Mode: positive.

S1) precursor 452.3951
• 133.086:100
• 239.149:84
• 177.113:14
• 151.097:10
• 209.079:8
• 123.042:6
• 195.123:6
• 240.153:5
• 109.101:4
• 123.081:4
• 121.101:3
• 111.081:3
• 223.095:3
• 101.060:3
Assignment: Ion C24H54NO6+, likely [M+NH4]+ of C24H50O6; structure open. Estimated probability 0.74. It comes off at 8.3 min.
Peak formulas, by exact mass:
  239.149 = C10H23O6+
  195.123 = C8H19O5+
  151.097 = C6H15O4+
Structure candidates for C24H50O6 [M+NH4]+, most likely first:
  CCCCCCCCCCCCCCOCCOCCOCCOCCOCCO (0.30)
  CCCCCCCCCCCCC(C)OCCOCCOCCOCCOCCO (in silico) (0.05)
  something else (0.65)

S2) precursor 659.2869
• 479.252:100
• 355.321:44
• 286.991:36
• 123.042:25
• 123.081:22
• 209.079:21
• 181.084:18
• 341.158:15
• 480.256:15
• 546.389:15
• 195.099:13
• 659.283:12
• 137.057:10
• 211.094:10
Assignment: Small ions: 123.081 C8H11O+. Formula: undetermined. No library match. It comes off at 8.3 min.

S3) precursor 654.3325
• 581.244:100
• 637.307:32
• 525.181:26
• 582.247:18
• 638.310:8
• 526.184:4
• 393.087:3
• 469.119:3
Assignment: Tentative composition C33H54NO8P2+. The call may need more than this one scan. Estimated probability 0.61. It comes off at 8.3 min.
Peak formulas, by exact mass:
  637.307 = C33H51O8P2+ (NH3 lost)
  581.244 = C29H43O8P2+ (C4H11N lost)
  525.181 = C25H35O8P2+
Structure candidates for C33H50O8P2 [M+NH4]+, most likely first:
  CC(C)(C)c1ccc(OP2(=O)OCC3(CO2)COP(=O)(Oc2ccc(C(C)(C)C)cc2C(C)(C)C)OC3)c(C(C)(C)C)c1 (0.30)
  something else (0.70)

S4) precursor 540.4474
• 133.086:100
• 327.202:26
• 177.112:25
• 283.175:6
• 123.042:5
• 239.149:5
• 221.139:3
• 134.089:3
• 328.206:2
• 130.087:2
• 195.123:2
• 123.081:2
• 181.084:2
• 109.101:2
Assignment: [M+NH4]+ of C28H58O8; a weak lead is CCCCCCCCCCCCCCOCCOCCOCCOCCOCCOCCOCCO or something close to it. Class: Organooxygen compounds. Estimated probability 0.51. It comes off at 8.2 min.
Peak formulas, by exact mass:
  327.202 = C14H31O8+
  283.175 = C12H27O7+
  239.149 = C10H23O6+
Structure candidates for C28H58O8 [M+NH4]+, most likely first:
  CCCCCCCCCCCCCCOCCOCCOCCOCCOCCOCCOCCO (0.51)
  CCCCCCCCCCCCC(C)OCCOCCOCCOCCOCCOCCOCCO (in silico) (0.03)
  something else (0.46)

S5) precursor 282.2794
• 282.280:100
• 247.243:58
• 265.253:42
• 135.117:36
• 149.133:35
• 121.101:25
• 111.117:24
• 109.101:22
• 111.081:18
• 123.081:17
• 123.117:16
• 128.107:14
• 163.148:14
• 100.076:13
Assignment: A weak lead: FA 18:1 amide, C18H35NO, [M+H]+. Estimated probability 0.52. It comes off at 8.3 min.
Peak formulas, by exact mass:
  282.280 = C18H36NO+ (precursor)
  265.253 = C18H33O+ (NH3 lost)
  247.243 = C18H31+ (H2O + NH3 lost)
  149.133 = C11H17+
  135.117 = C10H15+
  128.107 = C7H14NO+
  123.117 = C9H15+
  123.081 = C8H11O+
  121.101 = C9H13+
  111.117 = C8H15+
  111.081 = C7H11O+
  109.101 = C8H13+
  100.076 = C5H10NO+

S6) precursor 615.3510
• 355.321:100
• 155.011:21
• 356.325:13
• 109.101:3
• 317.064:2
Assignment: A weak lead: LPI 19:0, C28H55O12P, [M+H]+. Estimated probability 0.64. It comes off at 8.3 min.
Peak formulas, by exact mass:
  355.321 = C22H43O3+
  155.011 = C3H8O5P+

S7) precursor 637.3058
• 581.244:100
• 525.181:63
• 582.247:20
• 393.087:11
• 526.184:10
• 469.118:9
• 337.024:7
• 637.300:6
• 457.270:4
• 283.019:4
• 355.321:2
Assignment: Tentative composition C33H51O8P2+. Estimated probability 0.58. It comes off at 8.3 min.
Peak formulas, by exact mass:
  637.300 = C33H51O8P2+ (precursor)
  581.244 = C29H43O8P2+ (C4H8 lost)
  525.181 = C25H35O8P2+
  469.118 = C21H27O8P2+
  393.087 = C15H23O8P2+
  337.024 = C11H15O8P2+
Structure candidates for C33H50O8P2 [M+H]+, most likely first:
  CC(C)(C)c1ccc(OP2(=O)OCC3(CO2)COP(=O)(Oc2ccc(C(C)(C)C)cc2C(C)(C)C)OC3)c(C(C)(C)C)c1 (0.47)
  something else (0.53)

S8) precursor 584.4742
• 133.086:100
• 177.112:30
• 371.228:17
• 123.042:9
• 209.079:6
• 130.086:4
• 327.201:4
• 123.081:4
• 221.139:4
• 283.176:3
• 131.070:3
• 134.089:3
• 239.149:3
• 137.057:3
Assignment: Tentative composition C30H66NO9+. Class: Organooxygen compounds. Estimated probability 0.66. It comes off at 8.2 min.
Peak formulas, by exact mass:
  371.228 = C16H35O9+
  177.112 = C8H17O4+
  133.086 = C6H13O3+
Structure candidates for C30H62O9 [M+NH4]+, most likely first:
  CCCCCCCCCCCCCCOCCOCCOCCOCCOCCOCCOCCOCCO (0.47)
  something else (0.53)

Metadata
Acquired on: Q Exactive
Run details: method: C18 reversed phase, positive mode DDA, Q Exactive; run type: pooled QC
Study: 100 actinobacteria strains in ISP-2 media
